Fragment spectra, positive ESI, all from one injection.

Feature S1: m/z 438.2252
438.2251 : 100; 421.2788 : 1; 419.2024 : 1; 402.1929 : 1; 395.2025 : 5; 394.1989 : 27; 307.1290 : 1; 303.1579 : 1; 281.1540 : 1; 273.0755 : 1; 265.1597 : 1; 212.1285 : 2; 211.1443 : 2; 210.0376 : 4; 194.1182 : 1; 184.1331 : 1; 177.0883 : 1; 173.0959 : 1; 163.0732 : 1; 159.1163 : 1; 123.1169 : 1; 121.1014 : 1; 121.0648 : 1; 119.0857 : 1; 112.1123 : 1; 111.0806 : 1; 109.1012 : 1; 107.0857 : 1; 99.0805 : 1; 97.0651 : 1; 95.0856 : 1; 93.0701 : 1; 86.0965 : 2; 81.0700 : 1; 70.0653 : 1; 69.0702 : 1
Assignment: Likely formula C24H33NO5 ([M+Na]+, ion C24H33NNaO5+). Estimated probability 0.77. Observed at 5.1 min.

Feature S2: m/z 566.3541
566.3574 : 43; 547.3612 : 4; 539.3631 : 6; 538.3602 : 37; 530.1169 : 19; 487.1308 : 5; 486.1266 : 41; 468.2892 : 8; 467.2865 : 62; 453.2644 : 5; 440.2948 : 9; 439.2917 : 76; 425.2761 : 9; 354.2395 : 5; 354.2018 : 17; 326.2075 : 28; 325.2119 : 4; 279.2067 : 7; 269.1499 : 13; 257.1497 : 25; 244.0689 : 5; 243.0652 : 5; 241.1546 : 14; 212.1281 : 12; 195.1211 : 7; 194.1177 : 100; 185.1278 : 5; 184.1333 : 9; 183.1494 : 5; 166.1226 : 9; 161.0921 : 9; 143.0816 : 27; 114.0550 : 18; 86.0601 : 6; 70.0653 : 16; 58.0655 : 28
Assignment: [M+H]+ of C28H47N5O7; a weak lead is CCC(C)C1NC(=O)C2CCCN2C(=O)C(CC(C)C)OC(=O)CCNC(=O)C(C)NC(=O)C(C(C)C)NC1=O or something close to it. Estimated probability 0.52. Observed at 5.1 min.

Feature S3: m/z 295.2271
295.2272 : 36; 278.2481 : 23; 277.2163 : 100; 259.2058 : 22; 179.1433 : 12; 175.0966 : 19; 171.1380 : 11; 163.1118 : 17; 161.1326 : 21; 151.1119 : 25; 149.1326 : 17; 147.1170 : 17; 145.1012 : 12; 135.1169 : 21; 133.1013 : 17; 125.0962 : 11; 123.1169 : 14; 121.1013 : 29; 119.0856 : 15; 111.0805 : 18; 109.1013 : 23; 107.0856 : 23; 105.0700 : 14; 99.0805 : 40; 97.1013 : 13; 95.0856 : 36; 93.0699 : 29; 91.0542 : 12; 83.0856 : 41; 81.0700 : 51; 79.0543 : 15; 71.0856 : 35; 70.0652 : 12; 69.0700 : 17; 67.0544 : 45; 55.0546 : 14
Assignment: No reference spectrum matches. No confident formula. Mass differences fit H2O to 277.2163, 2 H2O to 259.2058. Low-mass fragments fit 99.0805 C6H11O+, 95.0856 C7H11+, 83.0856 C6H11+, 81.0700 C6H9+, 67.0544 C5H7+. Observed at 5.1 min.

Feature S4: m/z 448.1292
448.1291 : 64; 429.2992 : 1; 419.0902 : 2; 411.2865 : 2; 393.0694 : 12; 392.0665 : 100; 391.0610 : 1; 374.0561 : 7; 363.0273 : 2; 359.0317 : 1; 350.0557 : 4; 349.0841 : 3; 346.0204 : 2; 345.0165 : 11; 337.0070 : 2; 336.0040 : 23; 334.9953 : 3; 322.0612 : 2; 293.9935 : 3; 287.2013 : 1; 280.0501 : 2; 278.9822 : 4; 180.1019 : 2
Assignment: Reads as metal adduct ion. Estimated probability 0.50. Observed at 5.2 min.

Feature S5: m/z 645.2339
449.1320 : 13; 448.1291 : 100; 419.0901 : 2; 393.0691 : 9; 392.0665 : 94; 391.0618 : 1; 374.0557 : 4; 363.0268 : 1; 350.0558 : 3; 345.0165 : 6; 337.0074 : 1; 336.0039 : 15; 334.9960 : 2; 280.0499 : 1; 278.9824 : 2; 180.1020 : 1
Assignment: Tentative composition C33H39O13+. The selected precursor is its M+2 isotope peak. Observed at 5.2 min.

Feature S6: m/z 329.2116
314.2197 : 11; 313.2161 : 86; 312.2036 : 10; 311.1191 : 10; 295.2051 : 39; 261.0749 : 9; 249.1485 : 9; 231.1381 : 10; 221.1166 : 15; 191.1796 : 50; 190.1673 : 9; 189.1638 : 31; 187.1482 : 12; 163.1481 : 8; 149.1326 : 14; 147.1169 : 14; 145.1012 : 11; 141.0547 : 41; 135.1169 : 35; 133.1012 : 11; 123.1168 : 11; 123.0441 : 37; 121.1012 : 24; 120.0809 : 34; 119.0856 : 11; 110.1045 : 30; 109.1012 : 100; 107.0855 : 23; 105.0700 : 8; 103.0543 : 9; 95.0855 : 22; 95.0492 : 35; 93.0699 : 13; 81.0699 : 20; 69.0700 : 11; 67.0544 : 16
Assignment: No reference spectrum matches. Candidate ion formulas, none certain: C21H29O3+ (90% of fragment height). Low-mass fragments fit 141.0547 C7H9O3+, 135.1169 C10H15+, 123.0441 C7H7O2+, 109.1012 C8H13+, 95.0492 C6H7O+. Observed at 5.2 min.

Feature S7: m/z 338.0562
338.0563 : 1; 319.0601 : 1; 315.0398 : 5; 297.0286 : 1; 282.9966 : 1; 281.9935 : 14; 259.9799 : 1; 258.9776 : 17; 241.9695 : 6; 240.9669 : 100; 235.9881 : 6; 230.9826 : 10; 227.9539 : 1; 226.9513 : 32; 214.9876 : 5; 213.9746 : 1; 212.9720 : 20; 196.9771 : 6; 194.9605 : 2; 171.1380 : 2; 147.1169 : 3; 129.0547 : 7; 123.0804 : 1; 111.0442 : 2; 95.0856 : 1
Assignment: Reads as inorganic or metal-containing ion. Estimated probability 0.80. Observed at 5.2 min.

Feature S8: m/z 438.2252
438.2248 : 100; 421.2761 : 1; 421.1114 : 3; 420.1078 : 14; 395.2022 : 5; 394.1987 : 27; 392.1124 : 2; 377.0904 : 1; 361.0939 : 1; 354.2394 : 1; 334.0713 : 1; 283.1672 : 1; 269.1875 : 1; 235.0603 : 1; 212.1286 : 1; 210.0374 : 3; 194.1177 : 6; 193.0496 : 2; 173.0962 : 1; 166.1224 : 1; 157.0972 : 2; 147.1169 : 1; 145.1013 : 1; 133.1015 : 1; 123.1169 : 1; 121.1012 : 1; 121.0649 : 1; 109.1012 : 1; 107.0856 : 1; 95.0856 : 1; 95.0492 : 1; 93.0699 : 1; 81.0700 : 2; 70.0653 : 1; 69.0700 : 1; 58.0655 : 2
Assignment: Likely formula C24H33NO5 ([M+Na]+, ion C24H33NNaO5+). Estimated probability 0.86. Observed at 5.3 min.

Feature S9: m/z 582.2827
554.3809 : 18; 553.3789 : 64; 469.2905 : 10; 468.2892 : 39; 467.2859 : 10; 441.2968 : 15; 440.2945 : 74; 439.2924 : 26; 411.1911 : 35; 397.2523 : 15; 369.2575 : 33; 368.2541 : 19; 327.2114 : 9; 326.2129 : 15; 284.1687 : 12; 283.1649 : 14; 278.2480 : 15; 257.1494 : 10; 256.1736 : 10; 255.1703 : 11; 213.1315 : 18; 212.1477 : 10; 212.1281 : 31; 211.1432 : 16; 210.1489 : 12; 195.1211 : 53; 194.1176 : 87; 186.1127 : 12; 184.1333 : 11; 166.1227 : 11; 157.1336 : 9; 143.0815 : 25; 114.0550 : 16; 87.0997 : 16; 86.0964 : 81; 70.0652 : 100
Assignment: Tentative composition C31H40N3O8+. Another ion of the same compound would help confirm this. Estimated probability 0.53. Observed at 5.3 min.

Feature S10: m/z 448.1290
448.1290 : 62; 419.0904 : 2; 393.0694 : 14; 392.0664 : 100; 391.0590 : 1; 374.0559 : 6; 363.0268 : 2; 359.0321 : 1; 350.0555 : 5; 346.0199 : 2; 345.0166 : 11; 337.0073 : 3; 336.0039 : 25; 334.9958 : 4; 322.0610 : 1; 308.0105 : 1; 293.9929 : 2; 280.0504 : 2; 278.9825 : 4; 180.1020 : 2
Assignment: Reads as metal adduct ion. Estimated probability 0.50. Observed at 5.4 min.

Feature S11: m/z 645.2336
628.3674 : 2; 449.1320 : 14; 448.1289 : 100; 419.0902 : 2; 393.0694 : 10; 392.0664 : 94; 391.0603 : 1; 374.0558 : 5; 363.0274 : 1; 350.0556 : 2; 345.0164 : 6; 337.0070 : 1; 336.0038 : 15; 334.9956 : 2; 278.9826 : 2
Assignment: Tentative composition C33H39O13+. The selected precursor is its M+2 isotope peak. Observed at 5.4 min.

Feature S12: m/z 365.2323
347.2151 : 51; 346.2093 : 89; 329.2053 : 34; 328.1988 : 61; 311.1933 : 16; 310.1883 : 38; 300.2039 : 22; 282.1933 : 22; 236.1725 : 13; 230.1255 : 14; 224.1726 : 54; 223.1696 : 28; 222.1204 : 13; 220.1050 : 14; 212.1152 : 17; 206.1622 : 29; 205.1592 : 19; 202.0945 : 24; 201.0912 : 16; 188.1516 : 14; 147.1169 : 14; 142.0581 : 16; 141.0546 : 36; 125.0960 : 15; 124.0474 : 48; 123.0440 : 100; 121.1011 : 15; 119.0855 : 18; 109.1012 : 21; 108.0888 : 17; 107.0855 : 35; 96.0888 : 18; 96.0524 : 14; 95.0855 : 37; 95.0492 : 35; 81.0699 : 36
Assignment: Likely formula C21H32O5 ([M+H]+, ion C21H33O5+). Much of the strong signal is not assigned to this ion. Observed at 5.4 min.

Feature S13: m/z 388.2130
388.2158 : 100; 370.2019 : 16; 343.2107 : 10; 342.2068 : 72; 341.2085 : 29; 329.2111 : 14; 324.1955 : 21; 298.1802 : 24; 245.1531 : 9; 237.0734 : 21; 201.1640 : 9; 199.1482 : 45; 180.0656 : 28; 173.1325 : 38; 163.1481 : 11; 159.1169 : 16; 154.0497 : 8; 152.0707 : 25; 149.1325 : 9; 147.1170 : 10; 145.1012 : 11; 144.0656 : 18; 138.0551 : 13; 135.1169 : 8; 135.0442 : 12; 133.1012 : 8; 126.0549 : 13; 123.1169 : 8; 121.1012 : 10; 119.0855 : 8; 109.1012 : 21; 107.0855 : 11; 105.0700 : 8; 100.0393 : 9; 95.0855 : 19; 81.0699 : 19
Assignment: Likely formula C22H29NO5 ([M+H]+, ion C22H30NO5+). This scan alone may not settle the call. Estimated probability 0.71. Observed at 5.4 min.

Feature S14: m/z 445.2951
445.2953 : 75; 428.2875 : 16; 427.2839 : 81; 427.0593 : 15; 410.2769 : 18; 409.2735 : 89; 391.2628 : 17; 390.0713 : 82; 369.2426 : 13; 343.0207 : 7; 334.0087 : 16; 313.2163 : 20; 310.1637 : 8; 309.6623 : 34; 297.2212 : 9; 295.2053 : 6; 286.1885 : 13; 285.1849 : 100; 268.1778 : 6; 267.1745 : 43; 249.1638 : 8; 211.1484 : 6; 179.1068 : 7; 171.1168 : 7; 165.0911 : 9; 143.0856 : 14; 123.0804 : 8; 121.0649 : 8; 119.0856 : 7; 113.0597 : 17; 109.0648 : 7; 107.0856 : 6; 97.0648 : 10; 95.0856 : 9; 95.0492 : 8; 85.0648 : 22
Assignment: Likely formula C27H40O5 ([M+H]+, ion C27H41O5+). Estimated probability 0.79. Observed at 5.4 min.

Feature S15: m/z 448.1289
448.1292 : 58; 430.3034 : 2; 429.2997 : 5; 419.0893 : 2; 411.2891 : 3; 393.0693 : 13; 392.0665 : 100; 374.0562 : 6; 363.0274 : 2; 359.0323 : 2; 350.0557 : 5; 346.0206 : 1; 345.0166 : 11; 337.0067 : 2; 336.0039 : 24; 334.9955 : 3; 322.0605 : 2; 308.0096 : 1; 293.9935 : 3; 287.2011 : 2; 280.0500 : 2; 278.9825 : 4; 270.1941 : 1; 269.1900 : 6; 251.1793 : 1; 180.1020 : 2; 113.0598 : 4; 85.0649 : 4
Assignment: Reads as metal adduct ion. Estimated probability 0.50. Observed at 5.5 min.

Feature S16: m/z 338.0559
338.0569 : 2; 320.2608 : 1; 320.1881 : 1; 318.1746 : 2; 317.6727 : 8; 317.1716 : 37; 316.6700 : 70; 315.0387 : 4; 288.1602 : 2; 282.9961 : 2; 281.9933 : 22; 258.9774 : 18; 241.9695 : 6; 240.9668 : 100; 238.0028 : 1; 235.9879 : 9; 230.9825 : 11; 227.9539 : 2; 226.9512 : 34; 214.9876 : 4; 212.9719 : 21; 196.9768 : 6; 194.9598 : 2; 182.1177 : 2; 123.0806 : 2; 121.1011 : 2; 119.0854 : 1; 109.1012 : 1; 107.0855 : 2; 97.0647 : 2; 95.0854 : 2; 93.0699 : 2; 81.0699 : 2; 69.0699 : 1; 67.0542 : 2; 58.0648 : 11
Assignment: Reads as inorganic or metal-containing ion. This scan alone may not settle the call. Estimated probability 0.78. Observed at 5.7 min.

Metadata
MS platform: Q Exactive
Run type: pooled QC
Method: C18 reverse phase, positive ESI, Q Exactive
Data set: Chemical and Genetic Fungal Diversity
Keywords: LCMS, ALTERNARIA
Repository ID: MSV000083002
